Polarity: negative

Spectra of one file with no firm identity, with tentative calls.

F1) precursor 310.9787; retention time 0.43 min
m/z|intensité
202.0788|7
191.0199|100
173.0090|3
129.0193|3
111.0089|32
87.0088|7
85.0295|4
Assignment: Small ions: 87.0088 C3H3O3-.

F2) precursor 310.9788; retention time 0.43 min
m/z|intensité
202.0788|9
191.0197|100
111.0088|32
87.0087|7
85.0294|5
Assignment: Small ions: 87.0087 C3H3O3-.

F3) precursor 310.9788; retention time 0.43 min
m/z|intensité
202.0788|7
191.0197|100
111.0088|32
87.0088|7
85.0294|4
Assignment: Small ions: 87.0088 C3H3O3-.

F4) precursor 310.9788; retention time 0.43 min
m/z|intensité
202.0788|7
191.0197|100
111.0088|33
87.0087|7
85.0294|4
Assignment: Small ions: 87.0087 C3H3O3-.

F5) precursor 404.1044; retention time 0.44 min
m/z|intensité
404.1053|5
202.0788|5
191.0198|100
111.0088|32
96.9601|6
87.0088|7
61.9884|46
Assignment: Small ions: 111.0088 C5H3O3-, 87.0088 C3H3O3-.

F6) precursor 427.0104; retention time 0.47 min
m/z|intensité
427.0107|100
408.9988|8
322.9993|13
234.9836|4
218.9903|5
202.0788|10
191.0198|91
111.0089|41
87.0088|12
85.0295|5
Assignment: Candidate ion formulas, none certain: C17H13Cl2N2O7- (score 0.25, explains 94%); C15H13N2O9P2- (score 0.20, explains 94%). Small ions: 111.0089 C5H3O3-, 87.0088 C3H3O3-.

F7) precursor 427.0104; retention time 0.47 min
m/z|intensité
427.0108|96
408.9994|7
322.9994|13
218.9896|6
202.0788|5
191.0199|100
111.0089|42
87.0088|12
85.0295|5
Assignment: Candidate ion formulas, none certain: C15H13N2O9P2- (score 0.15, explains 100%). Small ions: 111.0089 C5H3O3-, 87.0088 C3H3O3-, 85.0295 C4H5O2-.

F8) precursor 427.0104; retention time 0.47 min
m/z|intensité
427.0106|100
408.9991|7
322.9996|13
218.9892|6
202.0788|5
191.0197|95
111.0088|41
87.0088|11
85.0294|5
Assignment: Candidate ion formulas, none certain: C17H13Cl2N2O7- (score 0.24, explains 93%); C15H13N2O9P2- (score 0.15, explains 100%). Small ions: 111.0088 C5H3O3-, 87.0088 C3H3O3-, 85.0294 C4H5O2-.

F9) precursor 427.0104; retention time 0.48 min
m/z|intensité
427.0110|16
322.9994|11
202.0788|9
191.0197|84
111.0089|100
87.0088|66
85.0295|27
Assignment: Candidate ion formulas, none certain: C17H13Cl2N2O7- (score 0.52, explains 100%). If C17H13Cl2N2O7-: main product ions: 322.9994 C14H9Cl2N2O3-, 191.0197 C6H7O7-, 111.0089 C5H3O3-, 87.0088 C3H3O3-, 85.0295 C4H5O2-.

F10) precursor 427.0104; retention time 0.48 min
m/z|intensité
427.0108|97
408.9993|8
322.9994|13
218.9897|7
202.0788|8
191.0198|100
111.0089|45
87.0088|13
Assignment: Candidate ion formulas, none certain: C17H13Cl2N2O7- (score 0.25, explains 92%); C15H13N2O9P2- (score 0.15, explains 100%). Small ions: 111.0089 C5H3O3-, 87.0088 C3H3O3-.

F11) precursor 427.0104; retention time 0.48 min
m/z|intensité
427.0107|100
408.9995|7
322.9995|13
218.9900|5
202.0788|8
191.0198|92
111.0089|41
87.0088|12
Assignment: Candidate ion formulas, none certain: C17H13Cl2N2O7- (score 0.26, explains 92%); C15H13N2O9P2- (score 0.15, explains 100%). Small ions: 111.0089 C5H3O3-, 87.0088 C3H3O3-.

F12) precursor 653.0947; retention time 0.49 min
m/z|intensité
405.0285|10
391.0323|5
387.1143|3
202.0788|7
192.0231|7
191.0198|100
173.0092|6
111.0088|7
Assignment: Small ions: 173.0092 C6H5O6-, 111.0088 C5H3O3-.

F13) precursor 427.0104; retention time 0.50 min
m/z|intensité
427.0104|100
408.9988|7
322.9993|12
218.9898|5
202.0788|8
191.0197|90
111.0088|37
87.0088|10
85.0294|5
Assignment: Candidate ion formulas, none certain: C17H13Cl2N2O7- (score 0.24, explains 93%). Small ions: 111.0088 C5H3O3-, 87.0088 C3H3O3-, 85.0294 C4H5O2-.

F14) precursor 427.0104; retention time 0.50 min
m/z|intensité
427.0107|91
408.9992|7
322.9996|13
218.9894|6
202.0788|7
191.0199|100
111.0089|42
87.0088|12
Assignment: Candidate ion formulas, none certain: C17H13Cl2N2O7- (score 0.25, explains 92%). Small ions: 111.0089 C5H3O3-, 87.0088 C3H3O3-.

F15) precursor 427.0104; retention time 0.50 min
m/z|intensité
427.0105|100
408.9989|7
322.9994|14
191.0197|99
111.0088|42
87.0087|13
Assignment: Candidate ion formulas, none certain: C17H13Cl2N2O7- (score 0.61, explains 100%). If C17H13Cl2N2O7-: fragment formulas: 408.9989 C17H11Cl2N2O6-, 322.9994 C14H9Cl2N2O3-, 191.0197 C6H7O7-, 111.0088 C5H3O3-, 87.0087 C3H3O3-.

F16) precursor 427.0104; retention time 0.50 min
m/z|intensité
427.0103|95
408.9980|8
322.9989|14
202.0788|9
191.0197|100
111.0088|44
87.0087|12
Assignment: Candidate ion formulas, none certain: C17H13Cl2N2O7- (score 0.25, explains 90%). Small ions: 111.0088 C5H3O3-, 87.0087 C3H3O3-.

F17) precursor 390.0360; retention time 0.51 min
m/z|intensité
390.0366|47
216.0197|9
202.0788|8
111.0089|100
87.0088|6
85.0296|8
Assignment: Candidate ion formulas, none certain: C16H12ClF3NO5- (score 0.26, explains 100%). Small ions: 111.0089 C5H3O3-, 87.0088 C3H3O3-, 85.0296 C4H5O2-.

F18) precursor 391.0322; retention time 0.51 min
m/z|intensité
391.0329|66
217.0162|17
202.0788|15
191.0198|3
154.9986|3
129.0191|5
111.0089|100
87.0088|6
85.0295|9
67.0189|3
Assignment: Small ions: 129.0191 C5H5O4-, 111.0089 C5H3O3-, 87.0088 C3H3O3-, 85.0295 C4H5O2-.

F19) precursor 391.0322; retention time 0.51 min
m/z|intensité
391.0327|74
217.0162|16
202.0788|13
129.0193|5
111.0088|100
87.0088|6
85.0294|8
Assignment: Small ions: 129.0193 C5H5O4-, 111.0088 C5H3O3-, 87.0088 C3H3O3-, 85.0294 C4H5O2-.
